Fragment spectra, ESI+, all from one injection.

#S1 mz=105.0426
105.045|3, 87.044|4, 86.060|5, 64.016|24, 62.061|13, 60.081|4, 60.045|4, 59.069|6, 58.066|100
The ion is C4H6N2Na+. This ion alone may not settle the call. Much of the strong signal is not assigned to this ion. Elutes at 327 s.

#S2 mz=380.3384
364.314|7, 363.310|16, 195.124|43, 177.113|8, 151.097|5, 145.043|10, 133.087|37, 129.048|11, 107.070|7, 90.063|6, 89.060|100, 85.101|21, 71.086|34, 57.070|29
[M+NH4]+ of C20H42O5; probably 3,6,9,12-Tetraoxatetracosan-1-ol, CCCCCCCCCCCCOCCOCCOCCOCCO or a near isomer. Class: Organooxygen compounds. (p = 0.79). Elutes at 328 s.
Peak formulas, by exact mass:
m/z 57.070 C4H9+
m/z 71.086 C5H11+
m/z 85.101 C6H13+
m/z 107.070 C4H11O3+
m/z 151.097 C6H15O4+
m/z 195.124 C8H19O5+ (loss of C12H27N)
m/z 363.310 C20H43O5+ (loss of NH3)
Structure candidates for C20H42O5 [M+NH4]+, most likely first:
3,6,9,12-Tetraoxatetracosan-1-ol, CCCCCCCCCCCCOCCOCCOCCOCCO (0.79)
2-[2-[2-[2-(5-methylundecoxy)ethoxy]ethoxy]ethoxy]ethanol, CCCCCCC(C)CCCCOCCOCCOCCOCCO (0.05)
none of these (0.16)

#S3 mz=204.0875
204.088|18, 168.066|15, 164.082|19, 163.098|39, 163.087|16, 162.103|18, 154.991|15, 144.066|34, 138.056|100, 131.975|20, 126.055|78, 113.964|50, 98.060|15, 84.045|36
[M+H-H2O]+ of C8H15NO6; best candidate, uncertain: N-acetylglucosamine, CC(=O)NC1C(O)OC(CO)C(O)C1O. (p = 0.63). Elutes at 328 s.
Peak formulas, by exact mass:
m/z 84.045 C4H6NO+ (loss of C4H8O4)
m/z 98.060 C5H8NO+ (loss of C3H6O4)
m/z 126.055 C6H8NO2+ (loss of C2H6O3)
m/z 138.056 C7H8NO2+ (loss of CH6O3)
m/z 144.066 C6H10NO3+ (loss of C2H4O2)
m/z 168.066 C8H10NO3+ (loss of 2 H2O)
m/z 204.088 C8H14NO5+ precursor
Structure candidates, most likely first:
N-acetylglucosamine, CC(=O)NC1C(O)OC(CO)C(O)C1O as [M+H-H2O]+ (0.63)
CC(=O)NC1C2OCC(O2)C(O)C1O as [M+H]+ (0.07)
N-Acetyl-D-Mannosamine, CC(=O)NC(C=O)C(O)C(O)C(O)CO as [M+H-H2O]+ (0.06)
none of these (0.24)

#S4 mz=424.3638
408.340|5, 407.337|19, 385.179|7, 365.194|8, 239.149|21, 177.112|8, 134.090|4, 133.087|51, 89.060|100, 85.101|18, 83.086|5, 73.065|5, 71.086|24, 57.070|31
Tentatively Laureth-5, CCCCCCCCCCCCOCCOCCOCCOCCOCCO or a related isomer (C22H46O6, [M+NH4]+). Class: Organooxygen compounds. (p = 0.68). Elutes at 329 s.
Peak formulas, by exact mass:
m/z 57.070 C4H9+
m/z 71.086 C5H11+
m/z 73.065 C4H9O+
m/z 83.086 C6H11+
m/z 85.101 C6H13+
m/z 239.149 C10H23O6+ (loss of C12H27N)
m/z 407.337 C22H47O6+ (loss of NH3)
Structure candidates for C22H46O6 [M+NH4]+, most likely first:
Laureth-5, CCCCCCCCCCCCOCCOCCOCCOCCOCCO (0.68)
CCCCCC(C)CCCCCOCCOCCOCCOCCOCCO (0.07)
CCCCCCCCC(C)CCOCCOCCOCCOCCOCCO (0.06)
CCCCCCC(C)CCCCOCCOCCOCCOCCOCCO (0.03)
none of these (0.16)

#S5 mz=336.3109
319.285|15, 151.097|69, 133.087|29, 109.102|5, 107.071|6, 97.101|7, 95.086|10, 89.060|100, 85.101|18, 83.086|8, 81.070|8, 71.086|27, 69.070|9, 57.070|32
[M+NH4]+ of C18H38O4; probably Triethylene Glycol Monododecyl Ether, CCCCCCCCCCCCOCCOCCOCCO or a near isomer. Class: Organooxygen compounds. (p = 0.78). Elutes at 330 s.
Peak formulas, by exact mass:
m/z 57.070 C4H9+
m/z 69.070 C5H9+
m/z 71.086 C5H11+
m/z 81.070 C6H9+
m/z 83.086 C6H11+
m/z 85.101 C6H13+
m/z 95.086 C7H11+
m/z 97.101 C7H13+
m/z 107.071 C4H11O3+
m/z 109.102 C8H13+
m/z 151.097 C6H15O4+ (loss of C12H27N)
m/z 319.285 C18H39O4+ (loss of NH3)
Structure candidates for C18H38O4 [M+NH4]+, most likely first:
Triethylene Glycol Monododecyl Ether, CCCCCCCCCCCCOCCOCCOCCO (0.78)
2-[2-[2-(10-methylundecoxy)ethoxy]ethoxy]ethanol, CC(C)CCCCCCCCCOCCOCCOCCO (0.03)
none of these (0.19)

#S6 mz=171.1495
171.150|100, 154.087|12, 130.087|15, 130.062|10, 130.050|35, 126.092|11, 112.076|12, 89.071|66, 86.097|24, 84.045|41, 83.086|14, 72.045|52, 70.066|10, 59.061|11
C9H19N2O+; most likely C9H18N2O as [M+H]+. No structure assigned. (p = 0.86). Elutes at 331 s.
Peak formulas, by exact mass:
m/z 59.061 C2H7N2+ (loss of C7H12O)
m/z 70.066 C4H8N+ (loss of C5H11NO)
m/z 72.045 C3H6NO+ (loss of C6H13N)
m/z 83.086 C6H11+ (loss of C3H8N2O)
m/z 84.045 C4H6NO+ (loss of C5H13N)
m/z 86.097 C5H12N+ (loss of C4H7NO)
m/z 89.071 C3H9N2O+ (loss of C6H10)
m/z 112.076 C6H10NO+ (loss of C3H9N)
m/z 126.092 C7H12NO+ (loss of C2H7N)
m/z 171.150 C9H19N2O+ precursor
Structure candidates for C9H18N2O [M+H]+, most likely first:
3-Cyclohexyl-1,1-dimethylurea, CN(C)C(=O)NC1CCCCC1 (0.43)
none of these (0.57)

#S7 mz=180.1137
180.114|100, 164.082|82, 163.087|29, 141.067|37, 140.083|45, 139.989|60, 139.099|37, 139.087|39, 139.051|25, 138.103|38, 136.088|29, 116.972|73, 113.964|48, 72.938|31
Tentative composition C9H14N3O+. This ion alone may not settle the call. (p = 0.80). Elutes at 332 s.
Peak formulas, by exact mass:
m/z 136.088 C7H10N3+ (loss of C2H4O)
m/z 138.103 C7H12N3+ (loss of C2H2O)
m/z 139.087 C7H11N2O+ (loss of C2H3N)
m/z 140.083 C6H10N3O+ (loss of C3H4)
m/z 163.087 C9H11N2O+ (loss of NH3)
m/z 164.082 C8H10N3O+ (loss of CH4)
m/z 180.114 C9H14N3O+ precursor

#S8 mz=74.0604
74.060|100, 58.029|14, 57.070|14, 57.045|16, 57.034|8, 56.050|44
C3H8NO+; most likely C3H7NO as [M+H]+. No structure assigned. (p = 0.94). Elutes at 332 s.
Peak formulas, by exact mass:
m/z 56.050 C3H6N+ (loss of H2O)
m/z 57.034 C3H5O+ (loss of NH3)
m/z 58.029 C2H4NO+ (loss of CH4)
m/z 74.060 C3H8NO+ precursor
Structure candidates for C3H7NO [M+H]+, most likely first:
Aminoacetone, CC(=O)CN (0.24)
Acetone oxime, CC(C)=NO (0.06)
N-Methylacetamide, CNC(C)=O (0.03)
3-Aminopropanal, NCCC=O (0.03)
none of these (0.64)

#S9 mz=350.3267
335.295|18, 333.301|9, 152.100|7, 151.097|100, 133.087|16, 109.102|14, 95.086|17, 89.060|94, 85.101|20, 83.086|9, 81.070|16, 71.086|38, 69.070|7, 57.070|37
Tentatively 2-[2-(2-tridecoxyethoxy)ethoxy]ethanol, CCCCCCCCCCCCCOCCOCCOCCO or a related isomer (C19H40O4, [M+NH4]+). Class: Organooxygen compounds. (p = 0.56). Elutes at 333 s.
Peak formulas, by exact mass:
m/z 57.070 C4H9+
m/z 69.070 C5H9+
m/z 71.086 C5H11+
m/z 81.070 C6H9+
m/z 83.086 C6H11+
m/z 85.101 C6H13+
m/z 95.086 C7H11+
m/z 109.102 C8H13+
m/z 151.097 C6H15O4+ (loss of C13H29N)
m/z 333.301 C19H41O4+ (loss of NH3)
Structure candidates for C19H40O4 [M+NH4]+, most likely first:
2-[2-(2-tridecoxyethoxy)ethoxy]ethanol, CCCCCCCCCCCCCOCCOCCOCCO (0.56)
2-[2-[2-(11-methyldodecoxy)ethoxy]ethoxy]ethanol, CC(C)CCCCCCCCCCOCCOCCOCCO (0.07)
none of these (0.37)

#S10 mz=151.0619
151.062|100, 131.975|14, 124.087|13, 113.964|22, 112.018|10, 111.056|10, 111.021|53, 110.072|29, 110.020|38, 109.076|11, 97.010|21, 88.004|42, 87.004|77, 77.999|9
Tentative composition C5H12NO2S+. What was isolated is the M+1 isotope of that ion. Elutes at 334 s.

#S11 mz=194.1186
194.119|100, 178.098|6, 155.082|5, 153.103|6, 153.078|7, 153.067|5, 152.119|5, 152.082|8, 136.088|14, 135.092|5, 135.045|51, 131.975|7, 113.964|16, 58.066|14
Tentative composition C11H16NO2+. Elutes at 334 s.

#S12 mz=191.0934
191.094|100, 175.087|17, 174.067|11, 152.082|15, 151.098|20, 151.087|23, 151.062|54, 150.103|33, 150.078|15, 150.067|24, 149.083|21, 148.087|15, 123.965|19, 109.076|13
Tentative composition C9H11N4O+. (p = 0.77). Elutes at 335 s.
Peak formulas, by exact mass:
m/z 109.076 C6H9N2+ (loss of C3H2N2O)
m/z 148.087 C8H10N3+ (loss of HNCO)
m/z 149.083 C7H9N4+ (loss of C2H2O)
m/z 150.067 C7H8N3O+ (loss of C2H3N)
m/z 151.062 C6H7N4O+ (loss of C3H4)
m/z 151.087 C8H11N2O+ (loss of CN2)
m/z 152.082 C7H10N3O+ (loss of C2HN)
m/z 174.067 C9H8N3O+ (loss of NH3)
m/z 191.094 C9H11N4O+ precursor

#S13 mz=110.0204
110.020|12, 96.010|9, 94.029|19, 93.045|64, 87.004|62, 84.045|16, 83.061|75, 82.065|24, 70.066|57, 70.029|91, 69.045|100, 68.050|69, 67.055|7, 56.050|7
Low-mass fragments fit 70.029 C3H4NO+. No confident formula. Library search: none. Elutes at 337 s.

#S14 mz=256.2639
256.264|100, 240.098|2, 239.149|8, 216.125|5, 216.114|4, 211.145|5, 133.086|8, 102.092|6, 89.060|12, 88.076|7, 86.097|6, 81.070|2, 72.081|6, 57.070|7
Tentative composition C16H34NO+. Elutes at 338 s.

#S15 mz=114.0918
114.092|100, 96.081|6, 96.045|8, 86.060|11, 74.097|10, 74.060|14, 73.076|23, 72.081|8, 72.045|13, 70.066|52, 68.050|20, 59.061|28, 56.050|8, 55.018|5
C6H12NO+; most likely C6H11NO as [M+H]+. No structure assigned. (p = 0.75). Elutes at 339 s.
Peak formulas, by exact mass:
m/z 55.018 C3H3O+ (loss of C3H9N)
m/z 56.050 C3H6N+ (loss of C3H6O)
m/z 68.050 C4H6N+ (loss of C2H6O)
m/z 70.066 C4H8N+ (loss of C2H4O)
m/z 72.045 C3H6NO+ (loss of C3H6)
m/z 72.081 C4H10N+ (loss of C2H2O)
m/z 74.060 C3H8NO+ (loss of C3H4)
m/z 86.060 C4H8NO+ (loss of C2H4)
m/z 96.081 C6H10N+ (loss of H2O)
m/z 114.092 C6H12NO+ precursor
Structure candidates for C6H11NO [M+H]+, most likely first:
Caprolactam, OC1=NCCCCC1 (0.47)
3-iminohexan-2-one, CCCC(=N)C(C)=O (0.06)
none of these (0.47)

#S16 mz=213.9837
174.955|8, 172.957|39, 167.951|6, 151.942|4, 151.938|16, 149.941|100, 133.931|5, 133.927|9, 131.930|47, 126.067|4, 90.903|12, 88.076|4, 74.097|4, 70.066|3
Likely inorganic or metal-containing ion. (p = 0.80). Elutes at 339 s.

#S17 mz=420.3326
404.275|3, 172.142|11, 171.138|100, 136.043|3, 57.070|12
[M+NH4]+ of C22H42O6; best candidate, uncertain: Triethylene glycol bis(2-ethylhexanoate), CCCCC(CC)C(=O)OCCOCCOCCOC(=O)C(CC)CCCC. (p = 0.59). Elutes at 340 s.
Peak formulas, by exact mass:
m/z 57.070 C4H9+
m/z 171.138 C10H19O2+
Structure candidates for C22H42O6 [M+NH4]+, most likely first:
Triethylene glycol bis(2-ethylhexanoate), CCCCC(CC)C(=O)OCCOCCOCCOC(=O)C(CC)CCCC (0.59)
none of these (0.41)

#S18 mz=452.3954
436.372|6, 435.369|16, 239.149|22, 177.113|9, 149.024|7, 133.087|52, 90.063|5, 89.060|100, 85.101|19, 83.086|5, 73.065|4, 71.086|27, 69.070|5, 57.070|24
Tentatively CCCCCCCCCCCCCCOCCOCCOCCOCCOCCO or a related isomer (C24H50O6, [M+NH4]+). Class: Organooxygen compounds. (p = 0.55). Elutes at 342 s.
Peak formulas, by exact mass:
m/z 57.070 C4H9+
m/z 69.070 C5H9+
m/z 71.086 C5H11+
m/z 73.065 C4H9O+
m/z 83.086 C6H11+
m/z 85.101 C6H13+
m/z 239.149 C10H23O6+
m/z 435.369 C24H51O6+ (loss of NH3)
Structure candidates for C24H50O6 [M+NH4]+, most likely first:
CCCCCCCCCCCCCCOCCOCCOCCOCCOCCO (0.55)
none of these (0.45)

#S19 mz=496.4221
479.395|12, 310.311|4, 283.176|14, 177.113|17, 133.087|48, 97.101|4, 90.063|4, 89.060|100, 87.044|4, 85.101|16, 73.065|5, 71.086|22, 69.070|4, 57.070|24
Tentatively 3,6,9,12,15,18-Hexaoxadotriacontan-1-ol, CCCCCCCCCCCCCCOCCOCCOCCOCCOCCOCCO or a related isomer (C26H54O7, [M+NH4]+). Class: Organooxygen compounds. (p = 0.58). Elutes at 343 s.
Peak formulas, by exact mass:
m/z 57.070 C4H9+
m/z 69.070 C5H9+
m/z 71.086 C5H11+
m/z 73.065 C4H9O+
m/z 85.101 C6H13+
m/z 87.044 C4H7O2+
m/z 283.176 C12H27O7+
m/z 479.395 C26H55O7+ (loss of NH3)
Structure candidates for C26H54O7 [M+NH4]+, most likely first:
3,6,9,12,15,18-Hexaoxadotriacontan-1-ol, CCCCCCCCCCCCCCOCCOCCOCCOCCOCCOCCO (0.58)
none of these (0.42)

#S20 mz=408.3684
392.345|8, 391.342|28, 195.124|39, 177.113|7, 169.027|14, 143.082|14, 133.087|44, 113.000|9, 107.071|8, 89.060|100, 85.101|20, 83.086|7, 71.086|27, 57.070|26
Tentatively 2-[2-[2-(2-tetradecoxyethoxy)ethoxy]ethoxy]ethanol, CCCCCCCCCCCCCCOCCOCCOCCOCCO or a related isomer (C22H46O5, [M+NH4]+). Class: Organooxygen compounds. (p = 0.67). Elutes at 344 s.
Peak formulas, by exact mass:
m/z 57.070 C4H9+
m/z 71.086 C5H11+
m/z 83.086 C6H11+
m/z 85.101 C6H13+
m/z 107.071 C4H11O3+
m/z 195.124 C8H19O5+
m/z 391.342 C22H47O5+ (loss of NH3)
Structure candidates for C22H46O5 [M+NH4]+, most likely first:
2-[2-[2-(2-tetradecoxyethoxy)ethoxy]ethoxy]ethanol, CCCCCCCCCCCCCCOCCOCCOCCOCCO (0.67)
none of these (0.33)

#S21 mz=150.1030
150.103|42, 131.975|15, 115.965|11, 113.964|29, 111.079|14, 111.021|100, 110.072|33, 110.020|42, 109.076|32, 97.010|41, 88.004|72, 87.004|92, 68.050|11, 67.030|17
Tentative composition C8H12N3+. The call may need more than this one scan. Much of the strong signal is not assigned to this ion. Elutes at 344 s.

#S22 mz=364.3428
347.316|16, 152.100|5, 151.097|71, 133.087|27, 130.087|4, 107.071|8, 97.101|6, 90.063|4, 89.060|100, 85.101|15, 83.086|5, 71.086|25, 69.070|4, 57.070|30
Tentatively 2-[2-(2-tetradecoxyethoxy)ethoxy]ethanol, CCCCCCCCCCCCCCOCCOCCOCCO or a related isomer (C20H42O4, [M+NH4]+). Class: Organooxygen compounds. (p = 0.59). Elutes at 344 s.
Peak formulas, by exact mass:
m/z 57.070 C4H9+
m/z 69.070 C5H9+
m/z 71.086 C5H11+
m/z 83.086 C6H11+
m/z 85.101 C6H13+
m/z 97.101 C7H13+
m/z 107.071 C4H11O3+
m/z 151.097 C6H15O4+
m/z 347.316 C20H43O4+ (loss of NH3)
Structure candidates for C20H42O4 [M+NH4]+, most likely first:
2-[2-(2-tetradecoxyethoxy)ethoxy]ethanol, CCCCCCCCCCCCCCOCCOCCOCCO (0.59)
none of these (0.41)

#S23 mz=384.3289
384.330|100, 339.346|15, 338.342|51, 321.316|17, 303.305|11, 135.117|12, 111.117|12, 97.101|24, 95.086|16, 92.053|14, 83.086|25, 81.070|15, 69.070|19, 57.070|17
Formula candidates: C23H46NOS+ (score 0.58, explains 95%). Top candidate: [M+H]+ of C23H45NOS. Under C23H46NOS+: peaks explained: 338.342 C22H44NO+, 321.316 C22H41O+, 303.305 C22H39+, 135.117 C10H15+, 111.117 C8H15+, 97.101 C7H13+, 95.086 C7H11+, 92.053 C3H10NS+, 83.086 C6H11+, 81.070 C6H9+, 69.070 C5H9+, 57.070 C4H9+. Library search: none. Elutes at 346 s.

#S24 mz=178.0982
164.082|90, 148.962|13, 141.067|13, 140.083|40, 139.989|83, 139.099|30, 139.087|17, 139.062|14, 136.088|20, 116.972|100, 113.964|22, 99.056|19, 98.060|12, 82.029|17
Tentative composition C9H12N3O+. The call may need more than this one scan. Much of the strong signal is not assigned to this ion. Elutes at 346 s.

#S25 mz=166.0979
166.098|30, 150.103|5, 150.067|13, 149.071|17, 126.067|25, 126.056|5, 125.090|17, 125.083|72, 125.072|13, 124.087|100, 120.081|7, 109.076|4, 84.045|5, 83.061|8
C8H12N3O+; most likely C8H11N3O as [M+H]+. No structure assigned. (p = 0.86). Elutes at 347 s.
Peak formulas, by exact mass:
m/z 83.061 C4H7N2+ (loss of C4H5NO)
m/z 84.045 C4H6NO+ (loss of C4H6N2)
m/z 109.076 C6H9N2+ (loss of C2H3NO)
m/z 124.087 C6H10N3+ (loss of C2H2O)
m/z 125.072 C6H9N2O+ (loss of C2H3N)
m/z 126.067 C5H8N3O+ (loss of C3H4)
m/z 149.071 C8H9N2O+ (loss of NH3)
m/z 150.067 C7H8N3O+ (loss of CH4)
m/z 166.098 C8H12N3O+ precursor
Structure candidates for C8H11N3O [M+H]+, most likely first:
N-(2,5-dimethylpyrimidin-4-yl)acetamide, CC(=O)Nc1nc(C)ncc1C (in silico) (0.09)
CC(=O)Nc1cnc(C)nc1C (in silico) (0.04)
CC(=O)Nc1nc(C)cnc1C (in silico) (0.04)
none of these (0.83)

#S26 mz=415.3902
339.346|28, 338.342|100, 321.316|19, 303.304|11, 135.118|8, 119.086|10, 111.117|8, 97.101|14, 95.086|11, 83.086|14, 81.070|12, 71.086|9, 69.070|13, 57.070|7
Tentative composition C24H51N2O3+. (p = 0.76). Elutes at 348 s.
Peak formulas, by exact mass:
m/z 57.070 C4H9+
m/z 69.070 C5H9+
m/z 71.086 C5H11+
m/z 81.070 C6H9+
m/z 83.086 C6H11+
m/z 95.086 C7H11+
m/z 97.101 C7H13+
m/z 111.117 C8H15+
m/z 119.086 C9H11+
m/z 135.118 C10H15+
m/z 321.316 C22H41O+ (loss of C2H10N2O2)
m/z 338.342 C22H44NO+ (loss of C2H7NO2)

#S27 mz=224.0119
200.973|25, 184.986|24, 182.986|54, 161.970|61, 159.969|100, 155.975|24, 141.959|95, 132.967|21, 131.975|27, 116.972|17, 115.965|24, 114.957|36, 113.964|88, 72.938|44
Likely inorganic or metal-containing ion. (p = 0.80). Elutes at 349 s.

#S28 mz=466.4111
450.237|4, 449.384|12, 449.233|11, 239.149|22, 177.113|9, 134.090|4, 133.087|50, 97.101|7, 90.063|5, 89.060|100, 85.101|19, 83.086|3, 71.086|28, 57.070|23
Tentatively CCCCCCCCCCCCCCCOCCOCCOCCOCCOCCO or a related isomer (C25H52O6, [M+NH4]+). Class: Organooxygen compounds. (p = 0.55). Elutes at 349 s.
Peak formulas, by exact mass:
m/z 57.070 C4H9+
m/z 71.086 C5H11+
m/z 85.101 C6H13+
m/z 97.101 C7H13+
m/z 239.149 C10H23O6+
m/z 449.384 C25H53O6+ (loss of NH3)
Structure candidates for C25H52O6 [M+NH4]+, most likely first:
CCCCCCCCCCCCCCCOCCOCCOCCOCCOCCO (0.55)
none of these (0.45)

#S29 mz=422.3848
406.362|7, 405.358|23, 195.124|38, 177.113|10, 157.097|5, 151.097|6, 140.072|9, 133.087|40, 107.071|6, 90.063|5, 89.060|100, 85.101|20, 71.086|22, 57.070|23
[M+NH4]+ of C23H48O5; probably 2-[2-[2-(2-pentadecoxyethoxy)ethoxy]ethoxy]ethanol, CCCCCCCCCCCCCCCOCCOCCOCCOCCO or a near isomer. Class: Organooxygen compounds. (p = 0.70). Elutes at 349 s.
Peak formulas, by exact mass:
m/z 57.070 C4H9+
m/z 71.086 C5H11+
m/z 85.101 C6H13+
m/z 107.071 C4H11O3+
m/z 151.097 C6H15O4+
m/z 195.124 C8H19O5+
m/z 405.358 C23H49O5+ (loss of NH3)
Structure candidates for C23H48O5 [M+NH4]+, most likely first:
2-[2-[2-(2-pentadecoxyethoxy)ethoxy]ethoxy]ethanol, CCCCCCCCCCCCCCCOCCOCCOCCOCCO (0.70)
none of these (0.30)

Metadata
MS platform: Q Exactive
Method: blank injection
Run type: blank
Dataset: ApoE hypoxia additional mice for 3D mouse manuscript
Tags: bile acids, murine
